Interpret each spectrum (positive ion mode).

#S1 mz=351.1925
above 25% of base peak at m/z 148.076 [C9H10NO+] / 166.086 [C9H12NO2+].
5-25% at m/z 95.086 [C7H11+] / 136.076 [C8H10NO+] / 138.091 [C8H12NO+] / 194.082 [C10H12NO3+] / 231.149 [C14H19N2O+] / 273.160 [C16H21N2O2+ loss of C2H6O3] / 291.170 [C16H23N2O3+ loss of C2H4O2] / 301.153.
below 5% at m/z 165.102 [C9H13N2O+] / 167.090 / 208.097 [C11H14NO3+] / 319.166 [C17H23N2O4+ loss of CH4O].
Best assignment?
Best ion formula, uncertain: C18H27N2O5+. It comes off at 3.6 min.

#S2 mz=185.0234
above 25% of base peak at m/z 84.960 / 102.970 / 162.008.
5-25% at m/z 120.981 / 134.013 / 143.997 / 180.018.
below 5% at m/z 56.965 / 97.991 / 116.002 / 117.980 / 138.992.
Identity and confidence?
Probably not a sample metabolite as such: calcium adduct ion, CaC5H9N2O3+. It comes off at 3.7 min.

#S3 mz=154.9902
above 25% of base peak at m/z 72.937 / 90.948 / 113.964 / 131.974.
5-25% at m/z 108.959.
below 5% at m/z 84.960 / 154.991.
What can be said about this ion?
Likely inorganic or metal-containing ion. It comes off at 3.6 min.

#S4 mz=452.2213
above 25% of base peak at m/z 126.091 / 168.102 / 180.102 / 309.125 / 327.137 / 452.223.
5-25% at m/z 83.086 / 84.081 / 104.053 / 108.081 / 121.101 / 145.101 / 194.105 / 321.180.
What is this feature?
Low-mass fragments fit 145.101 C11H13+, 126.091 C7H12NO+, 121.101 C9H13+, 108.081 C7H10N+, 84.081 C5H10N+, 83.086 C6H11+. Formula: undetermined. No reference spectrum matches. It comes off at 3.5 min.

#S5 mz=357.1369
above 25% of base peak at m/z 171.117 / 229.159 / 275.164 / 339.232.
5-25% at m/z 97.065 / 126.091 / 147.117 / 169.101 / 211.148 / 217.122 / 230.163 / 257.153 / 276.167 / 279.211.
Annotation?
Low-mass fragments fit 171.117 C13H15+, 169.101 C13H13+, 147.117 C11H15+, 126.091 C7H12NO+, 97.065 C6H9O+. Formula: undetermined. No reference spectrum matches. It comes off at 3.6 min.

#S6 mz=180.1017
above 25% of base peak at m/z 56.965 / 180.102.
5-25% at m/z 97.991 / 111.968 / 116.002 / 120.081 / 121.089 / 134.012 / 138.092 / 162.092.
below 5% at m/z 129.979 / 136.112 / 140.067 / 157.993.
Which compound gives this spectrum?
Ion formula C10H14NO2+; adduct and structure open. It comes off at 3.6 min.

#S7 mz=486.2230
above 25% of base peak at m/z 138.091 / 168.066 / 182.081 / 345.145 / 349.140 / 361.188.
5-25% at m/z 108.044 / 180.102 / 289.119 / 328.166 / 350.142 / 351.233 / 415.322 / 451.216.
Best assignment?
Low-mass fragments fit 168.066 C8H10NO3+, 138.091 C8H12NO+, 108.044 C6H6NO+. Tentative formulas, best first: C25H32N3O7+ 0.38. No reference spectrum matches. It comes off at 3.6 min.

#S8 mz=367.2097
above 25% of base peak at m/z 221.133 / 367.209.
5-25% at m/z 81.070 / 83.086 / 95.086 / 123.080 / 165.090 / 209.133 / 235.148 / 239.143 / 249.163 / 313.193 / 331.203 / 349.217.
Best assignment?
Best ion formula, uncertain: C18H32NaO6+. This scan alone may not settle the call. It comes off at 3.7 min.

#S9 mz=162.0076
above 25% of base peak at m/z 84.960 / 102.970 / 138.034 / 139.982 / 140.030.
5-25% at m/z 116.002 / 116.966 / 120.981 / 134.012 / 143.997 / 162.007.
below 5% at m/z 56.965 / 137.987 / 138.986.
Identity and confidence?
Likely inorganic or metal-containing ion. It comes off at 3.7 min.

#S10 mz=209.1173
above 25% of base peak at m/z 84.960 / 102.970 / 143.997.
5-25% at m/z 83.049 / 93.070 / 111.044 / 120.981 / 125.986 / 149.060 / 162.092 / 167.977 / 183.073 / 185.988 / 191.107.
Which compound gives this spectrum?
Probably not a sample metabolite as such: calcium adduct ion, CaC6H21N2O3+. It comes off at 3.5 min.

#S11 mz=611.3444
above 25% of base peak at m/z 345.181 [C19H25N2O4+] / 470.265 [C26H36N3O5+] / 486.260 [C26H36N3O6+] / 611.344 [C33H47N4O7+ (precursor)].
5-25% at m/z 86.097 [C5H12N+] / 124.076 [C7H10NO+] / 142.086 [C7H12NO2+] / 166.086 [C9H12NO2+] / 180.102 [C10H14NO2+] / 346.185 / 471.267 / 487.264.
below 5% at m/z 126.091 / 285.160 [C17H21N2O2+].
Which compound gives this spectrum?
Ion C33H47N4O7+, likely [M+H]+ of C33H46N4O7; structure open. It comes off at 3.5 min.
Candidates for C33H46N4O7 [M+H]+, with the chance of each: CCC1C(C=C2NC(Cc3[nH]c(CC4NC(=O)C(C(C)O)=C4C)c(C)c3CCC(=O)O)=C(CCC(=O)O)C2C)NC(=O)C1C (9%); CCC1C(CC2=NC(Cc3[nH]c(CC4NC(=O)C(CCO)=C4C)c(C)c3CCC(=O)O)C(CCC(=O)O)=C2C)NC(=O)C1C (in silico) (7%); CCC1=C(C)C(Cc2[nH]c(Cc3[nH]c(CC4NC(=O)C(C)C4CCO)c(C)c3CCC(=O)O)c(CCC(=O)O)c2C)NC1=O (in silico) (4%); none of these (80%)

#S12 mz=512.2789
above 25% of base peak at m/z 180.102 [C10H14NO2+] / 208.100 [C8H18NO3S+].
5-25% at m/z 70.066 [C4H8N+] / 72.081 [C4H10N+] / 81.070 [C6H9+] / 83.086 [C6H11+] / 84.081 [C5H10N+] / 86.097 [C5H12N+] / 109.101 [C8H13+] / 126.091 [C7H12NO+] / 233.268 / 317.913 / 383.042 / 512.286.
Best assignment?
Best ion formula, uncertain: C25H42N3O6S+. It comes off at 3.5 min.

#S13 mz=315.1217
above 25% of base peak at m/z 133.065 [C9H9O+].
5-25% at m/z 107.049 [C7H7O+] / 123.044 [C7H7O2+] / 145.065 [C10H9O+] / 149.060 [C9H9O2+] / 165.055 [C9H9O3+] / 279.101 [C18H15O3+ loss of 2 H2O] / 297.112 [C18H17O4+ loss of H2O].
below 5% at m/z 105.070 [C8H9+] / 121.065 / 134.068 / 251.107 / 261.091 [C18H13O2+ loss of 3 H2O] / 315.122 [C18H19O5+ (precursor)].
What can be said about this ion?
[M+H]+ of C18H18O5; a weak lead is 6-Hydroxyenterolactone, O=C1OCC(Cc2cccc(O)c2)C1Cc1cc(O)ccc1O or something close to it. Class: Furanoid lignans. It comes off at 3.6 min.
Candidates for C18H18O5 [M+H]+, with the chance of each: 5-Hydroxyenterolactone, O=C1OCC(Cc2cccc(O)c2)C1Cc1cc(O)cc(O)c1 (26%); 4'-Hydroxyenterolactone, O=C1OCC(Cc2ccc(O)c(O)c2)C1Cc1cccc(O)c1 (10%); 4-Hydroxyenterolactone, O=C1OCC(Cc2cccc(O)c2)C1Cc1ccc(O)c(O)c1 (8%); 6'-Hydroxyenterolactone, O=C1OCC(Cc2cc(O)ccc2O)C1Cc1cccc(O)c1 (4%); 6-Hydroxyenterolactone, O=C1OCC(Cc2cccc(O)c2)C1Cc1cc(O)ccc1O (4%); none of these (48%)

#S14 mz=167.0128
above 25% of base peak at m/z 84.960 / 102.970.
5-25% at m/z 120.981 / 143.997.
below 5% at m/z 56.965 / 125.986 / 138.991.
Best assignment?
Likely inorganic or metal-containing ion. It comes off at 3.7 min.

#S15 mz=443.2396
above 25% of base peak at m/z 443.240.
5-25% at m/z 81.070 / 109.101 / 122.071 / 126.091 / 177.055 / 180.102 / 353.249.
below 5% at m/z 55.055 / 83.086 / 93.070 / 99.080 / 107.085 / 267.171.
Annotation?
Low-mass fragments fit 126.091 C7H12NO+, 122.071 C6H8N3+, 109.101 C8H13+, 107.085 C8H11+, 99.080 C6H11O+, 93.070 C7H9+, 83.086 C6H11+, 81.070 C6H9+, 55.055 C4H7+. Formula: undetermined. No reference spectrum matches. It comes off at 3.6 min.

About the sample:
Species: Rattus norvegicus
MS platform: maXis
Method: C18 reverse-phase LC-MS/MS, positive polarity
Material: feces
Title: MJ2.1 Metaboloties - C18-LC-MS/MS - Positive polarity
